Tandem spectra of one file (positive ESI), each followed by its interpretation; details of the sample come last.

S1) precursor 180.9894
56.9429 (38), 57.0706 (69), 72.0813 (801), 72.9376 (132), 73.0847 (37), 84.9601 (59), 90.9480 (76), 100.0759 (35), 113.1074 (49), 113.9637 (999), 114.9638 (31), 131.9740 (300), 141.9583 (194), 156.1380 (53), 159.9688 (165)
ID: Reads as inorganic or metal-containing ion. Estimated probability 0.80. Retention 3.2 min.

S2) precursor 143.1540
70.0131 (54), 72.0813 (234, C4H10N+ (loss of C4H9N)), 79.0183 (164), 84.9601 (746), 85.0764 (94, C4H9N2+ (loss of C4H10)), 88.0235 (82), 97.0078 (81), 98.0966 (45, C6H12N+ (loss of C2H7N)), 100.1123 (660, C6H14N+ (loss of C2H5N)), 101.1156 (41), 102.0131 (44), 102.9704 (131), 114.1152 (999), 115.1185 (55), 120.0235 (384), 121.9660 (205), 122.0191 (188), 143.1539 (115, precursor)
ID: C8H19N2+; most likely C8H18N2 as [M+H]+. No structure assigned. Estimated probability 0.73. Retention 3.2 min.

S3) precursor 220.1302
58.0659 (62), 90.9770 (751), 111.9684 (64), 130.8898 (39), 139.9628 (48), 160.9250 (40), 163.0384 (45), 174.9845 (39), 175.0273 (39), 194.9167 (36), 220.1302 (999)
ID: Reads as inorganic or metal-containing ion. Estimated probability 0.80. Retention 3.2 min.

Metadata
MS platform: Q Exactive
Study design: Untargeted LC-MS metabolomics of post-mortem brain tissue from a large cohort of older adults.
Run type: blank
Dataset: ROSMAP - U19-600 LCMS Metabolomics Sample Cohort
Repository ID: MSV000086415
